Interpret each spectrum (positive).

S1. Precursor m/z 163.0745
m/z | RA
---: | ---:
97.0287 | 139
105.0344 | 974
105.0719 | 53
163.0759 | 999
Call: Tentative composition C10H11O2+. May be an in-source fragment. Estimated probability 0.87. Eluted at 6.2 min.
Annotated peaks: m/z 97.0287 C5H5O2+ loss of C5H6 | m/z 105.0344 C7H5O+ loss of C3H6O | m/z 163.0759 C10H11O2+ precursor

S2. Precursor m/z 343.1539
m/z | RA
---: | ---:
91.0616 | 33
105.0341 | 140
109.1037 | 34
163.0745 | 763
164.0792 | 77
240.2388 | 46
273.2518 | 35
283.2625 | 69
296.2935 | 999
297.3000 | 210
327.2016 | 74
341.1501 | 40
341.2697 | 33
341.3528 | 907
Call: Composition C20H23O5+; not identified further. Some main peaks are unassigned, so the spectrum may be mixed. Eluted at 6.2 min.

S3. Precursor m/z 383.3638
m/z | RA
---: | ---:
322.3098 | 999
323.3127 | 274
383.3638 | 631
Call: Likely formula C23H46N2O2 ([M+H]+, ion C23H47N2O2+). Estimated probability 0.72. Eluted at 6.2 min.
Annotated peaks: m/z 322.3098 C21H40NO+ loss of C2H7NO | m/z 383.3638 C23H47N2O2+ precursor
Possible structures for C23H46N2O2 [M+H]+ (probability): CCCCCCCCC=CCCCCCCCC(=O)NCCC[N+](C)(C)[O-], p=19% | other, p=81%

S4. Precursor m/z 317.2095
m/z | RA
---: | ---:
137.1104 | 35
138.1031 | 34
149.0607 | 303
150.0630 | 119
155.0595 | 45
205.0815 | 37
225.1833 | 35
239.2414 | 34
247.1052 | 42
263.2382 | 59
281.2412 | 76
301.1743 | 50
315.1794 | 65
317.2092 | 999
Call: Tentative composition C20H29O3+. This scan alone may not settle the call. Eluted at 6.4 min.

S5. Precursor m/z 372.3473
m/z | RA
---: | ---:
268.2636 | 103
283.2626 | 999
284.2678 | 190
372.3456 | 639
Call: Tentative composition C22H46NO3+. This scan alone may not settle the call. Estimated probability 0.80. Eluted at 6.4 min.
Annotated peaks: m/z 268.2636 C17H34NO+ | m/z 283.2626 C18H35O2+ loss of C4H11NO | m/z 372.3456 C22H46NO3+ precursor
Possible structures for C22H46NO3 [M]+ (probability): 2-hexadecanoyloxyethyl-(2-hydroxyethyl)-dimethylazanium, CCCCCCCCCCCCCCCC(=O)OCC[N+](C)(C)CCO, p=10% | other, p=90%

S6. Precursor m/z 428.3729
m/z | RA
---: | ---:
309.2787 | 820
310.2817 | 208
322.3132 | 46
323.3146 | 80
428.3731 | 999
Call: Composition C25H50NO4+; not identified further. This scan alone may not settle the call. Estimated probability 0.97. Eluted at 6.4 min.
Annotated peaks: m/z 309.2787 C20H37O2+ | m/z 428.3731 C25H50NO4+ precursor
Possible structures for C25H50NO4 [M]+ (probability): CCCCCCCCC=CCCCCCCCC(=O)OCC[N+](C)(CCO)CCO, p=10% | CCCCCCCCCCCCCCCC(CC(=O)OCC[N+](C)(C)C)OC(C)=O (in silico), p=5% | other, p=85%

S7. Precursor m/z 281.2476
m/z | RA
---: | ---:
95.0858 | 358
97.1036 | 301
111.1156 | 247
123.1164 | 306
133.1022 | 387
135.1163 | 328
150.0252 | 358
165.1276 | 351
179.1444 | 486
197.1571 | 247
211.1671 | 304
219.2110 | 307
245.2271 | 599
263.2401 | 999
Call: Composition C18H33O2+; not identified further. Eluted at 6.5 min.

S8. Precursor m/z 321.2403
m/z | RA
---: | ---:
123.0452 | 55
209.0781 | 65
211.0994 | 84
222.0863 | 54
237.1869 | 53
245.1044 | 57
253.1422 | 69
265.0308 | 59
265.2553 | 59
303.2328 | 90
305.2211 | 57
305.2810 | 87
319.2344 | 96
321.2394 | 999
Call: Tentative composition C18H34NaO3+. This ion alone may not settle the call. Eluted at 6.5 min.

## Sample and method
Organism listed for the study: Homo sapiens
Mass spectrometer: maXis
Study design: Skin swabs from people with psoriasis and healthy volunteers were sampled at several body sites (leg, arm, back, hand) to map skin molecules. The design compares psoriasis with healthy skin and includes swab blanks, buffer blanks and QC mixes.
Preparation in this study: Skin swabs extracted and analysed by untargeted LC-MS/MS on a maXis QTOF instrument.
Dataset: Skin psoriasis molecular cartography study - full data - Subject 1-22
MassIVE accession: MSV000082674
